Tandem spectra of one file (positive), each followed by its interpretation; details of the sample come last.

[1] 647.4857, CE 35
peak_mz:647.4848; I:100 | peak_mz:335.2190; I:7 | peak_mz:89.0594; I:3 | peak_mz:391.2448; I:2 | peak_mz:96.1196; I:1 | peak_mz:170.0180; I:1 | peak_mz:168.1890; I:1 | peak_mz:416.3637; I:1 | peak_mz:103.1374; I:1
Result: Likely formula C37H68O7 ([M+Na]+, ion C37H68NaO7+). A better scan would help confirm this. Retention 4.4 min.
Peak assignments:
335.2190 = C18H32NaO4+
391.2448 = C21H36NaO5+
416.3637 = C28H48O2+•
647.4848 = C37H68NaO7+ precursor

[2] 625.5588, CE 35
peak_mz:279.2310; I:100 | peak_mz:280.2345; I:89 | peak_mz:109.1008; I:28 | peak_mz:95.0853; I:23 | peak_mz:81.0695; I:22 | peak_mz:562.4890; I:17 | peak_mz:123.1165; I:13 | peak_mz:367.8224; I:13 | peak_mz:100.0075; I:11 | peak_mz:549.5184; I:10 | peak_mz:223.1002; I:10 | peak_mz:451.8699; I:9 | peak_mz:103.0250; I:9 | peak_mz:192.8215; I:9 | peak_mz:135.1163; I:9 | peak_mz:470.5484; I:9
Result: Small ions: 135.1163 C10H15+, 123.1165 C9H15+, 109.1008 C8H13+, 95.0853 C7H11+, 81.0695 C6H9+. Retention 5.0 min.

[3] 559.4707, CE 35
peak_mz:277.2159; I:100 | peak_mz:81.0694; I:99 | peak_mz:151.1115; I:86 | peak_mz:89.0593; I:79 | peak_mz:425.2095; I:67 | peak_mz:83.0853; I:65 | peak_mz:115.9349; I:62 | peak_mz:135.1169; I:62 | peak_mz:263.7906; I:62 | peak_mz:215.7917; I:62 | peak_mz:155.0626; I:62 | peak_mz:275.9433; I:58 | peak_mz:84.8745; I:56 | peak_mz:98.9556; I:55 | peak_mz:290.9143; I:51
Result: Ion formula probably C36H63O4+. A better scan would help confirm this. Much of the strong signal is not assigned to this ion. Retention 5.0 min.

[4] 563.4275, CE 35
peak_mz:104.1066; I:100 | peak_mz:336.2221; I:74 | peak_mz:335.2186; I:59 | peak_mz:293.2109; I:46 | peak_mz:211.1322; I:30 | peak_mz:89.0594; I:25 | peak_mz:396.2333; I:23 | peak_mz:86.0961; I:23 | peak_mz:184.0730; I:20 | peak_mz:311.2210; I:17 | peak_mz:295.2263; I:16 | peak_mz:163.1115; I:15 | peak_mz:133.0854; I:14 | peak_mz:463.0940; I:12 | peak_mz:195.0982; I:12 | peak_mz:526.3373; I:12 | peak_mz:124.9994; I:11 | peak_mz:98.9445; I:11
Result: Small ions: 163.1115 C11H15O+, 133.0854 C6H13O3+, 104.1066 C5H14NO+, 89.0594 C4H9O2+, 86.0961 C5H12N+. Retention 3.8 min.

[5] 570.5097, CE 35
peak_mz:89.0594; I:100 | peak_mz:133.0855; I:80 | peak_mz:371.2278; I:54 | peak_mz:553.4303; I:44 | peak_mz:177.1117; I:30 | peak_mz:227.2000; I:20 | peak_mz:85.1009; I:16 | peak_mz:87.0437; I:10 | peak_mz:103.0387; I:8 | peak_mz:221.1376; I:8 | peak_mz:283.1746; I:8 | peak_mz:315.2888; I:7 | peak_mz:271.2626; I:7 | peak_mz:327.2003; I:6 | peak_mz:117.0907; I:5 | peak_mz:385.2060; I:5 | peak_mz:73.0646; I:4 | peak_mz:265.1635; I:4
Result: Small ions: 133.0855 C6H13O3+, 117.0907 C6H13O2+, 103.0387 C4H7O3+, 89.0594 C4H9O2+, 87.0437 C4H7O2+, 85.1009 C6H13+. Retention 4.7 min.

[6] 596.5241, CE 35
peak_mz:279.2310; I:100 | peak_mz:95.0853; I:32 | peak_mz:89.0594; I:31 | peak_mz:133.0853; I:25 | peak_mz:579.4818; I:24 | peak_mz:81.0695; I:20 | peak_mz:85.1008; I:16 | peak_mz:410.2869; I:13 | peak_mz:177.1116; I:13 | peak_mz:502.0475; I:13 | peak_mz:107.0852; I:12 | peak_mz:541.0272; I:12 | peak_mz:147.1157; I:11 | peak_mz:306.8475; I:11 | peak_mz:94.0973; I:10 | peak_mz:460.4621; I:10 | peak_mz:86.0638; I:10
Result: Ion formula probably C36H70NO5+. Retention 5.0 min.
Peak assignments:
81.0695 = C6H9+
85.1008 = C6H13+
95.0853 = C7H11+
107.0852 = C8H11+
147.1157 = C11H15+
279.2310 = C18H31O2+

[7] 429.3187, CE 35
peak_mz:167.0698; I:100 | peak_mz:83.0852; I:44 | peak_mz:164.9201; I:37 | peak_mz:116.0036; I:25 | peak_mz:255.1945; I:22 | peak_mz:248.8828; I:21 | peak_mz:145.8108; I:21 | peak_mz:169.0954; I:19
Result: Ion formula probably C22H46NaO6+. This ion alone may not settle the call. Retention 4.9 min.

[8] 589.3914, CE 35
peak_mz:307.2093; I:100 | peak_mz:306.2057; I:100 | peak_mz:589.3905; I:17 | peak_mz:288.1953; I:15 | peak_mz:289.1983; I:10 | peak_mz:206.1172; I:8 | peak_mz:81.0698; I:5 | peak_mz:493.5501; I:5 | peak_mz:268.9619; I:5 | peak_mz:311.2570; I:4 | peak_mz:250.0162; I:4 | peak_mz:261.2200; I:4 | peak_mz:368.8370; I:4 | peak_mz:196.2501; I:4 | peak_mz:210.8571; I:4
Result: Unknown. Retention 4.4 min.

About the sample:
MS platform: Obitrap ID-X Tribrid
Method: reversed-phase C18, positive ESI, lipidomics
Run type: pooled QC
Run details: material: Bone
Dataset: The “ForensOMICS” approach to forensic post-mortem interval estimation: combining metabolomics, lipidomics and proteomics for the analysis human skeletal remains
